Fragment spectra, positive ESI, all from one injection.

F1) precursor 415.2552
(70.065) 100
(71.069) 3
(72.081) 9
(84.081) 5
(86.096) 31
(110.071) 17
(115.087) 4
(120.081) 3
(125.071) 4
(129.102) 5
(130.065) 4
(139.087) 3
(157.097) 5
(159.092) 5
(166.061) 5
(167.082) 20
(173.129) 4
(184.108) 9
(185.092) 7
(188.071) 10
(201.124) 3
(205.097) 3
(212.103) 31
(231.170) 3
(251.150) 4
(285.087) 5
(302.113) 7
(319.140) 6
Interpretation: Small ions: 167.082 C8H11N2O2+, 159.092 C10H11N2+, 157.097 C7H13N2O2+, 129.102 C6H13N2O+, 110.071 C5H8N3+, 86.096 C5H12N+, 72.081 C4H10N+, 70.065 C4H8N+. Commonly read as 110.071 (histidine immonium), 86.096 (leucine or isoleucine immonium), 70.065 (proline immonium), though other structures fit. Candidate ion formulas, none certain: C19H35N4O6+ (89% of fragment height). It comes off at 2.3 min.

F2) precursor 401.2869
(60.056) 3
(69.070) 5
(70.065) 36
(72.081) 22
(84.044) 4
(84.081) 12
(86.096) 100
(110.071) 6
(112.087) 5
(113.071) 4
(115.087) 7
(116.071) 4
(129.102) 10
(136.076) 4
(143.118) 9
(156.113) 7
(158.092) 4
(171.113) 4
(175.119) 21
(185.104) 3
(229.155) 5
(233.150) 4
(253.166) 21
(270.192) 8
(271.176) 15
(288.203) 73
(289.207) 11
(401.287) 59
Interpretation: [M+H]+ of C18H36N6O4; a weak lead is Ile-Arg-Leu, CCC(C)C(N)C(=O)NC(CCCN=C(N)N)C(=O)NC(CC(C)C)C(=O)O or something close to it. Likely class: Polypeptides. It comes off at 2.2 min.
Annotated peaks: 401.287: C18H37N6O4+ (precursor) | 288.203: C12H26N5O3+ | 271.176: C12H23N4O3+ | 270.192: C12H24N5O2+ | 253.166: C12H21N4O2+ | 229.155: C11H21N2O3+ | 175.119: C6H15N4O2+ | 171.113: C8H15N2O2+ | 156.113: C7H14N3O+ | 143.118: C7H15N2O+ | 129.102: C6H13N2O+ | 115.087: C5H11N2O+ | 113.071: C5H9N2O+ | 112.087: C5H10N3+ | 110.071: C5H8N3+ | 86.096: C5H12N+ | 84.081: C5H10N+ | 84.044: C4H6NO+ | 72.081: C4H10N+ | 70.065: C4H8N+ | 69.070: C5H9+

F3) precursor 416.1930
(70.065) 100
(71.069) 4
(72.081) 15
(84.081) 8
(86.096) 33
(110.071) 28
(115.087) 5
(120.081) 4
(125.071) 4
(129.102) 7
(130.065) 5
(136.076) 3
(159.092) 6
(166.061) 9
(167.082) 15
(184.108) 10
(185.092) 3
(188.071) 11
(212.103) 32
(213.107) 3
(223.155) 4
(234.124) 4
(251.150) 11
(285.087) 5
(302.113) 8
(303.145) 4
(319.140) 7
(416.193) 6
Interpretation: [M+H]+ of C20H25N5O5; a weak lead is NC(=O)CC(NC(=O)C1CCCN1)C(=O)NC(Cc1c[nH]c2ccccc12)C(=O)O or something close to it. Likely class: Carboxylic acids and derivatives. It comes off at 2.4 min.
Annotated peaks: 416.193: C20H26N5O5+ (precursor) | 319.140: C15H19N4O4+ (C5H7NO lost) | 303.145: C15H19N4O3+ | 302.113: C15H16N3O4+ | 285.087: C15H13N2O4+ | 251.150: C12H19N4O2+ | 234.124: C12H16N3O2+ | 223.155: C11H19N4O+ | 212.103: C9H14N3O3+ | 188.071: C11H10NO2+ | 184.108: C8H14N3O2+ | 167.082: C8H11N2O2+ | 166.061: C7H8N3O2+ | 159.092: C10H11N2+ | 130.065: C9H8N+ | 129.102: C6H13N2O+ | 120.081: C8H10N+ | 115.087: C5H11N2O+ | 110.071: C5H8N3+ | 86.096: C5H12N+ | 84.081: C5H10N+ | 72.081: C4H10N+ | 70.065: C4H8N+
Structure candidates for C20H25N5O5 [M+H]+, most likely first: NC(=O)CC(NC(=O)C1CCCN1)C(=O)NC(Cc1c[nH]c2ccccc12)C(=O)O (0.68) | not listed (0.32)

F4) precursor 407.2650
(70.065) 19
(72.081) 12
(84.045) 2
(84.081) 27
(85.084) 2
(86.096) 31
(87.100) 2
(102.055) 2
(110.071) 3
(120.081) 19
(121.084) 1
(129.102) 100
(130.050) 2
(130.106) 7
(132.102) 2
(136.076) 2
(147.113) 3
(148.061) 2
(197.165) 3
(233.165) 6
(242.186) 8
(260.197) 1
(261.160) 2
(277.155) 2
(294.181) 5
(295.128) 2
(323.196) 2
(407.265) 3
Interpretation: C21H35N4O4+; most likely C21H34N4O4 as [M+H]+. No structure assigned. It comes off at 2.3 min.
Annotated peaks: 407.265: C21H35N4O4+ (precursor) | 294.181: C15H24N3O3+ | 242.186: C12H24N3O2+ | 233.165: C14H21N2O+ | 129.102: C6H13N2O+ | 120.081: C8H10N+ | 86.096: C5H12N+ | 84.081: C5H10N+ | 72.081: C4H10N+ | 70.065: C4H8N+
Structure candidates for C21H34N4O4 [M+H]+, most likely first: Lys-Leu-Phe, CC(C)CC(NC(=O)C(N)CCCCN)C(=O)NC(Cc1ccccc1)C(=O)O (0.17) | Lys-Ile-Phe, CCC(C)C(NC(=O)C(N)CCCCN)C(=O)NC(Cc1ccccc1)C(=O)O (0.12) | Leu-Lys-Phe, CC(C)CC(N)C(=O)NC(CCCCN)C(=O)NC(Cc1ccccc1)C(=O)O (0.05) | not listed (0.66)

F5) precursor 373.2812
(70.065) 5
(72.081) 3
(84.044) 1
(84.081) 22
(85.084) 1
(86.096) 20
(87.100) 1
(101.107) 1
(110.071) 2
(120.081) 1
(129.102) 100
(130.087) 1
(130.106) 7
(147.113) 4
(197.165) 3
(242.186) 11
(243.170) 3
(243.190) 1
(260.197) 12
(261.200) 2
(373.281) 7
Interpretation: [M+H]+ of C18H36N4O4; a weak lead is Lys-Ile-Leu, CCC(C)C(NC(=O)C(N)CCCCN)C(=O)NC(CC(C)C)C(=O)O or something close to it. It comes off at 2.1 min.
Annotated peaks: 373.281: C18H37N4O4+ (precursor) | 260.197: C12H26N3O3+ | 242.186: C12H24N3O2+ | 147.113: C6H15N2O2+ | 129.102: C6H13N2O+ | 86.096: C5H12N+ | 84.081: C5H10N+ | 70.065: C4H8N+

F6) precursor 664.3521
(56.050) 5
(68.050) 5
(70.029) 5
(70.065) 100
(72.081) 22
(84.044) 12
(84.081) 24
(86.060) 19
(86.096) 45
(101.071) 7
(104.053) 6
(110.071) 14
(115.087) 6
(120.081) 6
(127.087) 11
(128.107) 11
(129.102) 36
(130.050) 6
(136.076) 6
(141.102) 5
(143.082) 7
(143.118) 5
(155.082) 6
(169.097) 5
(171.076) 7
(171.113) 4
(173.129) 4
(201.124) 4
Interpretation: Small ions: 171.076 C7H11N2O3+, 155.082 C7H11N2O2+, 143.118 C7H15N2O+, 143.082 C6H11N2O2+, 136.076 C8H10NO+, 130.050 C5H8NO3+, 129.102 C6H13N2O+, 128.107 C7H14NO+, 127.087 C6H11N2O+, 120.081 C8H10N+, 115.087 C5H11N2O+, 110.071 C5H8N3+, 101.071 C4H9N2O+, 86.096 C5H12N+, 86.060 C4H8NO+, 84.081 C5H10N+, 84.044 C4H6NO+, 72.081 C4H10N+, 70.065 C4H8N+, 56.050 C3H6N+. Commonly read as 86.096 (leucine or isoleucine immonium), 84.081 (lysine or pipecolate immonium), 70.065 (proline immonium), though other structures fit. It comes off at 2.3 min.

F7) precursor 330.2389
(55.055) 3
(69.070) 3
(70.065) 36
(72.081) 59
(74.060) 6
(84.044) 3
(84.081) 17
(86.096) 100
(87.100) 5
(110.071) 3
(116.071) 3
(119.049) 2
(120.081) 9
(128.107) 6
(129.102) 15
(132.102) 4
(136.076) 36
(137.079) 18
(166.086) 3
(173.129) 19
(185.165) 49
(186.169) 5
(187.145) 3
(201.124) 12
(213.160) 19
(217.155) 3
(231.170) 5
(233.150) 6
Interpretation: C16H32N3O4+; most likely C16H31N3O4 as [M+H]+. No structure assigned. It comes off at 2.4 min.
Annotated peaks: 233.150: C10H21N2O4+ (C6H11N lost) | 231.170: C11H23N2O3+ (C5H9NO lost) | 213.160: C11H21N2O2+ | 201.124: C9H17N2O3+ | 185.165: C10H21N2O+ | 173.129: C8H17N2O2+ | 136.076: C8H10NO+ | 129.102: C6H13N2O+ | 128.107: C7H14NO+ | 120.081: C8H10N+ | 86.096: C5H12N+ | 84.081: C5H10N+ | 74.060: C3H8NO+ | 72.081: C4H10N+ | 70.065: C4H8N+
Structure candidates for C16H31N3O4 [M+H]+, most likely first: Leu-Val-Val, CC(C)CC(N)C(=O)NC(C(=O)NC(C(=O)O)C(C)C)C(C)C (0.11) | Ile-Val-Val, CCC(C)C(N)C(=O)NC(C(=O)NC(C(=O)O)C(C)C)C(C)C (0.05) | Val-Ile-Val, CCC(C)C(NC(=O)C(N)C(C)C)C(=O)NC(C(=O)O)C(C)C (0.05) | Val-Leu-Val, CC(C)CC(NC(=O)C(N)C(C)C)C(=O)NC(C(=O)O)C(C)C (0.03) | not listed (0.76)

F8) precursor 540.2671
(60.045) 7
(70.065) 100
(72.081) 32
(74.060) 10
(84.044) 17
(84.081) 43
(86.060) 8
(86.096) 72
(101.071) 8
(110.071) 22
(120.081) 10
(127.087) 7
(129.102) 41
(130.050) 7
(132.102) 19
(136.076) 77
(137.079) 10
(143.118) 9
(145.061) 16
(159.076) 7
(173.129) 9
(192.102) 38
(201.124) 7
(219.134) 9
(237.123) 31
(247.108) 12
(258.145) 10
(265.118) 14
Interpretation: Ion formula probably C24H38N5O9+. It comes off at 2.2 min.
Annotated peaks: 265.118: C13H17N2O4+ | 258.145: C11H20N3O4+ | 247.108: C13H15N2O3+ | 237.123: C12H17N2O3+ | 219.134: C9H19N2O4+ | 201.124: C9H17N2O3+ | 192.102: C11H14NO2+ | 173.129: C8H17N2O2+ | 159.076: C6H11N2O3+ | 145.061: C5H9N2O3+ | 143.118: C7H15N2O+ | 136.076: C8H10NO+ | 132.102: C6H14NO2+ | 130.050: C5H8NO3+ | 129.102: C6H13N2O+ | 127.087: C6H11N2O+ | 120.081: C8H10N+ | 110.071: C5H8N3+ | 101.071: C4H9N2O+ | 86.096: C5H12N+ | 86.060: C4H8NO+ | 84.081: C5H10N+ | 84.044: C4H6NO+ | 74.060: C3H8NO+ | 72.081: C4H10N+ | 70.065: C4H8N+ | 60.045: C2H6NO+

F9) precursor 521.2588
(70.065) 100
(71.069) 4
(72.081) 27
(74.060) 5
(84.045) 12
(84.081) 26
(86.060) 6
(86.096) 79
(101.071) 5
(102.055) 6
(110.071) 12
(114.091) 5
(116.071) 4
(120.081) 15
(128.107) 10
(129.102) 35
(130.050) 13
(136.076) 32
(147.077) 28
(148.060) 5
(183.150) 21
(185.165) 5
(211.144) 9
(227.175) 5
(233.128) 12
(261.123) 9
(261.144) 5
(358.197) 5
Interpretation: C25H37N4O8+; most likely C25H36N4O8 as [M+H]+. No structure assigned. Likely class: Polypeptides. It comes off at 2.3 min.
Annotated peaks: 358.197: C16H28N3O6+ | 261.144: C11H21N2O5+ | 261.123: C14H17N2O3+ | 233.128: C13H17N2O2+ | 227.175: C12H23N2O2+ | 211.144: C11H19N2O2+ | 185.165: C10H21N2O+ | 183.150: C10H19N2O+ | 148.060: C5H10NO4+ | 147.077: C5H11N2O3+ | 136.076: C8H10NO+ | 130.050: C5H8NO3+ | 129.102: C6H13N2O+ | 128.107: C7H14NO+ | 120.081: C8H10N+ | 114.091: C6H12NO+ | 110.071: C5H8N3+ | 102.055: C4H8NO2+ | 101.071: C4H9N2O+ | 86.096: C5H12N+ | 86.060: C4H8NO+ | 84.081: C5H10N+ | 84.045: C4H6NO+ | 74.060: C3H8NO+ | 72.081: C4H10N+ | 70.065: C4H8N+
Structure candidates for C25H36N4O8 [M+H]+, most likely first: CCC(C)C(NC(=O)C1CCCN1C(=O)C(N)Cc1ccc(O)cc1)C(=O)NC(CCC(=O)O)C(=O)O (in silico) (0.15) | CC(C)CC(NC(=O)C1CCCN1C(=O)C(N)Cc1ccc(O)cc1)C(=O)NC(CCC(=O)O)C(=O)O (in silico) (0.05) | not listed (0.80)

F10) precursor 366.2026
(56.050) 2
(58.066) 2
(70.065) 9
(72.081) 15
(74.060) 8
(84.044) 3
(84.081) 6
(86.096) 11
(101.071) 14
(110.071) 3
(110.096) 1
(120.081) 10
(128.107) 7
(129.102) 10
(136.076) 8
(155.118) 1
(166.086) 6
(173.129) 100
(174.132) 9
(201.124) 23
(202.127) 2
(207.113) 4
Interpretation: [M+H]+ of C18H27N3O5; a weak lead is Thr-Val-Phe, CC(C)C(NC(=O)C(N)C(C)O)C(=O)NC(Cc1ccccc1)C(=O)O or something close to it. It comes off at 2.4 min.
Annotated peaks: 207.113: C11H15N2O2+ | 201.124: C9H17N2O3+ | 173.129: C8H17N2O2+ | 166.086: C9H12NO2+ | 136.076: C8H10NO+ | 129.102: C6H13N2O+ | 128.107: C7H14NO+ | 120.081: C8H10N+ | 101.071: C4H9N2O+ | 86.096: C5H12N+ | 84.081: C5H10N+ | 74.060: C3H8NO+ | 72.081: C4H10N+ | 70.065: C4H8N+
Structure candidates for C18H27N3O5 [M+H]+, most likely first: Thr-Val-Phe, CC(C)C(NC(=O)C(N)C(C)O)C(=O)NC(Cc1ccccc1)C(=O)O (0.60) | Val-Thr-Phe, CC(C)C(N)C(=O)NC(C(=O)NC(Cc1ccccc1)C(=O)O)C(C)O (0.03) | not listed (0.37)

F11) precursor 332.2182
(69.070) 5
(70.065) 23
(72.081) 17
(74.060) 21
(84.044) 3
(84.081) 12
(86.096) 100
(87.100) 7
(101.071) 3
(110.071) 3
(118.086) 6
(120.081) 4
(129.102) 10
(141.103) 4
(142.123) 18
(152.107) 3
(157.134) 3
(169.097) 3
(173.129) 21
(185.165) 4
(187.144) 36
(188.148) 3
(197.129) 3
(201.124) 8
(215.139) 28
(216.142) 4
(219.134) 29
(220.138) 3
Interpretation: [M+H]+ of C15H29N3O5; a weak lead is Ile-Thr-Val, CCC(C)C(N)C(=O)NC(C(=O)NC(C(=O)O)C(C)C)C(C)O or something close to it. It comes off at 2.2 min.
Annotated peaks: 219.134: C9H19N2O4+ | 215.139: C10H19N2O3+ | 201.124: C9H17N2O3+ | 187.144: C9H19N2O2+ | 185.165: C10H21N2O+ | 173.129: C8H17N2O2+ | 142.123: C8H16NO+ | 141.103: C7H13N2O+ | 129.102: C6H13N2O+ | 120.081: C8H10N+ | 118.086: C5H12NO2+ | 86.096: C5H12N+ | 84.081: C5H10N+ | 74.060: C3H8NO+ | 72.081: C4H10N+ | 70.065: C4H8N+ | 69.070: C5H9+
Structure candidates for C15H29N3O5 [M+H]+, most likely first: Ile-Thr-Val, CCC(C)C(N)C(=O)NC(C(=O)NC(C(=O)O)C(C)C)C(C)O (0.41) | Leu-Thr-Val, CC(C)CC(N)C(=O)NC(C(=O)NC(C(=O)O)C(C)C)C(C)O (0.07) | not listed (0.52)

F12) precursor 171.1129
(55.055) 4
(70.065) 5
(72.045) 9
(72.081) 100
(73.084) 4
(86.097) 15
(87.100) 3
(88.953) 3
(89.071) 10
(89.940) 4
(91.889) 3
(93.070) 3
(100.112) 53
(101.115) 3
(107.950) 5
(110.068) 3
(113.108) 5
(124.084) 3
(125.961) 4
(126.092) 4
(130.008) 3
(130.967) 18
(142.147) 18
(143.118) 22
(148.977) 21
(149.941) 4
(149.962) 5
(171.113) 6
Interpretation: C8H15N2O2+; most likely C8H14N2O2 as [M+H]+. No structure assigned. It comes off at 2.1 min.
Annotated peaks: 171.113: C8H15N2O2+ (precursor) | 143.118: C7H15N2O+ (CO lost) | 126.092: C7H12NO+ (CH3NO lost) | 113.108: C6H13N2+ (C2H2O2 lost) | 100.112: C6H14N+ (C2HNO2 lost) | 89.071: C3H9N2O+ (C5H6O lost) | 86.097: C5H12N+ (C3H3NO2 lost) | 72.081: C4H10N+ (C4H5NO2 lost) | 72.045: C3H6NO+ (C5H9NO lost) | 70.065: C4H8N+ | 55.055: C4H7+
Structure candidates for C8H14N2O2 [M+H]+, most likely first: 2-methyl-5-propan-2-yl-2,5-dihydropyrazine-3,6-diol, CC1N=C(O)C(C(C)C)N=C1O (0.23) | not listed (0.77)

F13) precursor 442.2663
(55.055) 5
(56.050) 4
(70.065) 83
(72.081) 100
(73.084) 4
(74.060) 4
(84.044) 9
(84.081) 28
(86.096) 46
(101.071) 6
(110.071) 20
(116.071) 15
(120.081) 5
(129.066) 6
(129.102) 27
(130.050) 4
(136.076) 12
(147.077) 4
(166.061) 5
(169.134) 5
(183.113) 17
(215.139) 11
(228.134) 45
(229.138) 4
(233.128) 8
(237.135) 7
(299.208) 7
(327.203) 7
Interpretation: C20H36N5O6+; most likely C20H35N5O6 as [M+H]+. No structure assigned. It comes off at 2.2 min.
Annotated peaks: 327.203: C15H27N4O4+ | 299.208: C14H27N4O3+ | 237.135: C11H17N4O2+ | 233.128: C13H17N2O2+ | 228.134: C10H18N3O3+ | 215.139: C10H19N2O3+ | 183.113: C9H15N2O2+ | 169.134: C9H17N2O+ | 166.061: C7H8N3O2+ | 136.076: C8H10NO+ | 129.102: C6H13N2O+ | 129.066: C5H9N2O2+ | 120.081: C8H10N+ | 116.071: C5H10NO2+ | 110.071: C5H8N3+ | 101.071: C4H9N2O+ | 86.096: C5H12N+ | 84.081: C5H10N+ | 84.044: C4H6NO+ | 74.060: C3H8NO+ | 72.081: C4H10N+ | 70.065: C4H8N+ | 55.055: C4H7+

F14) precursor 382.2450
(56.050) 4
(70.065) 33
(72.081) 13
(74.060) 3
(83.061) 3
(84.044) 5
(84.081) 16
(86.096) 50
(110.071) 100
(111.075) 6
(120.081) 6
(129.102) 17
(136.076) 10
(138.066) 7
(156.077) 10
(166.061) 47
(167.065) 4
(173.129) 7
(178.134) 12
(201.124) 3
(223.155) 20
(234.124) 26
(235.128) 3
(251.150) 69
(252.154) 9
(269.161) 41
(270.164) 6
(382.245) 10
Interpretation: [M+H]+ of C18H31N5O4; a weak lead is CCC(C)C(NC(=O)C(Cc1cnc[nH]1)NC(=O)C(N)CC(C)C)C(=O)O or something close to it. It comes off at 2.2 min.
Annotated peaks: 382.245: C18H32N5O4+ (precursor) | 269.161: C12H21N4O3+ | 251.150: C12H19N4O2+ | 234.124: C12H16N3O2+ | 223.155: C11H19N4O+ | 178.134: C10H16N3+ | 173.129: C8H17N2O2+ | 166.061: C7H8N3O2+ | 156.077: C6H10N3O2+ | 138.066: C6H8N3O+ | 136.076: C8H10NO+ | 129.102: C6H13N2O+ | 120.081: C8H10N+ | 110.071: C5H8N3+ | 86.096: C5H12N+ | 84.081: C5H10N+ | 84.044: C4H6NO+ | 72.081: C4H10N+ | 70.065: C4H8N+

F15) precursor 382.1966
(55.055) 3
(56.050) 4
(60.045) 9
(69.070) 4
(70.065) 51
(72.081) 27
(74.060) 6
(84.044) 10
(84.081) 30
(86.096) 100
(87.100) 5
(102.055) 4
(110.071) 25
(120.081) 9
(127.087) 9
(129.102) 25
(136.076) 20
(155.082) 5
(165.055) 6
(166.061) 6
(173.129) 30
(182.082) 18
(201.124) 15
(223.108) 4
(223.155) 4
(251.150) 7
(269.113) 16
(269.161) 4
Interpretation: [M+H]+ of C18H27N3O6; a weak lead is Ile-Ser-Tyr, CCC(C)C(N)C(=O)NC(CO)C(=O)NC(Cc1ccc(O)cc1)C(=O)O or something close to it. It comes off at 2.2 min.
Annotated peaks: 269.113: C12H17N2O5+ | 251.150: C11H23O6+ | 223.155: C10H23O5+ | 223.108: C11H15N2O3+ | 201.124: C9H17N2O3+ | 182.082: C9H12NO3+ | 173.129: C8H17N2O2+ | 166.061: C7H8N3O2+ | 165.055: C9H9O3+ | 155.082: C7H11N2O2+ | 136.076: C8H10NO+ | 129.102: C6H13N2O+ | 127.087: C6H11N2O+ | 120.081: C8H10N+ | 110.071: C5H8N3+ | 102.055: C4H8NO2+ | 86.096: C5H12N+ | 84.081: C5H10N+ | 84.044: C4H6NO+ | 74.060: C3H8NO+ | 72.081: C4H10N+ | 70.065: C4H8N+ | 69.070: C5H9+ | 60.045: C2H6NO+
Structure candidates for C18H27N3O6 [M+H]+, most likely first: Ile-Ser-Tyr, CCC(C)C(N)C(=O)NC(CO)C(=O)NC(Cc1ccc(O)cc1)C(=O)O (0.14) | Leu-Ser-Tyr, CC(C)CC(N)C(=O)NC(CO)C(=O)NC(Cc1ccc(O)cc1)C(=O)O (0.04) | not listed (0.82)

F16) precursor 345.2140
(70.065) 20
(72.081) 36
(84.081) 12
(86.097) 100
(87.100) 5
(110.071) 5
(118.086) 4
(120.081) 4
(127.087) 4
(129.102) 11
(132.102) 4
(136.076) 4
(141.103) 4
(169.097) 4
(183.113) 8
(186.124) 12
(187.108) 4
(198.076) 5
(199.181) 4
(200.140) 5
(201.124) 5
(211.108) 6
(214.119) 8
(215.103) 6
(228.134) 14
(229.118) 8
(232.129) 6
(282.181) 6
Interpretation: [M+H]+ of C15H28N4O5; a weak lead is Ile-Asn-Val, CCC(C)C(N)C(=O)NC(CC(N)=O)C(=O)NC(C(=O)O)C(C)C or something close to it. It comes off at 2.1 min.
Annotated peaks: 282.181: C14H24N3O3+ (CH5NO2 lost) | 232.129: C9H18N3O4+ | 229.118: C10H17N2O4+ | 228.134: C10H18N3O3+ | 215.103: C9H15N2O4+ | 214.119: C9H16N3O3+ | 211.108: C10H15N2O3+ | 201.124: C9H17N2O3+ | 200.140: C9H18N3O2+ | 199.181: C11H23N2O+ | 198.076: C9H12NO4+ | 187.108: C8H15N2O3+ | 186.124: C8H16N3O2+ | 183.113: C9H15N2O2+ | 169.097: C8H13N2O2+ | 141.103: C7H13N2O+ | 129.102: C6H13N2O+ | 120.081: C8H10N+ | 110.071: C5H8N3+ | 86.097: C5H12N+ | 84.081: C5H10N+ | 72.081: C4H10N+ | 70.065: C4H8N+
Structure candidates for C15H28N4O5 [M+H]+, most likely first: Ile-Asn-Val, CCC(C)C(N)C(=O)NC(CC(N)=O)C(=O)NC(C(=O)O)C(C)C (0.38) | Leu-Asn-Val, CC(C)CC(N)C(=O)NC(CC(N)=O)C(=O)NC(C(=O)O)C(C)C (0.07) | not listed (0.55)

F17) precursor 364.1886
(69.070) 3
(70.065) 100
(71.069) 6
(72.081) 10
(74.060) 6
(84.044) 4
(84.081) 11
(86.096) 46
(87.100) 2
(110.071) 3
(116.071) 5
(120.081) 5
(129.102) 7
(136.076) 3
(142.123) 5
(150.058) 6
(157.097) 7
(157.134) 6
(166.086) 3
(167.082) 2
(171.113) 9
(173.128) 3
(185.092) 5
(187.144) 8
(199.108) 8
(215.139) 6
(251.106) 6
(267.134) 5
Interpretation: Ion formula probably C15H30N3O5S+. It comes off at 2.2 min.
Annotated peaks: 267.134: C13H19N2O4+ (C2H11NOS lost) | 251.106: C9H19N2O4S+ | 215.139: C10H19N2O3+ | 199.108: C9H15N2O3+ | 187.144: C9H19N2O2+ | 185.092: C8H13N2O3+ | 171.113: C8H15N2O2+ | 157.134: C8H17N2O+ | 157.097: C7H13N2O2+ | 150.058: C5H12NO2S+ | 142.123: C8H16NO+ | 129.102: C6H13N2O+ | 120.081: C8H10N+ | 116.071: C5H10NO2+ | 86.096: C5H12N+ | 84.081: C5H10N+ | 74.060: C3H8NO+ | 72.081: C4H10N+ | 70.065: C4H8N+
Structure candidates for C15H29N3O5S [M+H]+, most likely first: Ile-Thr-Met, CCC(C)C(N)C(=O)NC(C(=O)NC(CCSC)C(=O)O)C(C)O (0.25) | Leu-Thr-Met, CSCCC(NC(=O)C(NC(=O)C(N)CC(C)C)C(C)O)C(=O)O (0.05) | not listed (0.70)

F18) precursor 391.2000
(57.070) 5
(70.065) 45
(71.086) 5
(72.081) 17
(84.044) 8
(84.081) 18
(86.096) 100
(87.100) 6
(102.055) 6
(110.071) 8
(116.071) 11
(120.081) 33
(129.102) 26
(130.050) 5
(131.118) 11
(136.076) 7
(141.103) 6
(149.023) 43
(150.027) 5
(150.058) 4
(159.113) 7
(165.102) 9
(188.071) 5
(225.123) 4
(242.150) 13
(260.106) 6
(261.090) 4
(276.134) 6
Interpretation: Small ions: 165.102 C9H13N2O+, 159.113 C7H15N2O2+, 141.103 C7H13N2O+, 136.076 C8H10NO+, 131.118 C6H15N2O+, 129.102 C6H13N2O+, 120.081 C8H10N+, 116.071 C5H10NO2+, 110.071 C5H8N3+, 102.055 C4H8NO2+, 86.096 C5H12N+, 84.081 C5H10N+, 84.044 C4H6NO+, 72.081 C4H10N+, 71.086 C5H11+, 70.065 C4H8N+. Commonly read as 120.081 (phenylalanine immonium), 86.096 (leucine or isoleucine immonium), 84.081 (lysine or pipecolate immonium), though other structures fit. It comes off at 2.2 min.

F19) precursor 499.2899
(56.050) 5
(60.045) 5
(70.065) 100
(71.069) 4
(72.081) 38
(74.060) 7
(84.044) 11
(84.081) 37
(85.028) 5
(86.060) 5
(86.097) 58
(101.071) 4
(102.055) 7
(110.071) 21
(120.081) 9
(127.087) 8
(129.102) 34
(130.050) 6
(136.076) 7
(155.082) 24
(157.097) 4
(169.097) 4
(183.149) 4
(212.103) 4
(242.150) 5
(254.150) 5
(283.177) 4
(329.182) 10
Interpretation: C22H39N6O7+; most likely C22H38N6O7 as [M+H]+. No structure assigned. A better scan would help confirm this. It comes off at 2.2 min.
Annotated peaks: 329.182: C14H25N4O5+ | 254.150: C12H20N3O3+ | 242.150: C11H20N3O3+ | 157.097: C7H13N2O2+ | 155.082: C7H11N2O2+ | 136.076: C8H10NO+ | 130.050: C5H8NO3+ | 129.102: C6H13N2O+ | 127.087: C6H11N2O+ | 120.081: C8H10N+ | 110.071: C5H8N3+ | 102.055: C4H8NO2+ | 86.097: C5H12N+ | 86.060: C4H8NO+ | 85.028: C4H5O2+ | 84.081: C5H10N+ | 84.044: C4H6NO+ | 74.060: C3H8NO+ | 72.081: C4H10N+ | 70.065: C4H8N+ | 60.045: C2H6NO+ | 56.050: C3H6N+

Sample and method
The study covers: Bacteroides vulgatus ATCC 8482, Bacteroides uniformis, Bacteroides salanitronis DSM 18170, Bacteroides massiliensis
Acquired on: Q Exactive
Preparation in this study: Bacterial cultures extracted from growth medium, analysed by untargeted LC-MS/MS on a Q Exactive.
Strain: G000010185 | Finegoldia magna AO29
Treatment: bile acids added
Material: bacterial culture
Time: 72 h
Study: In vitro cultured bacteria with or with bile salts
Keywords: Bile acids, Mono-culture
Accession: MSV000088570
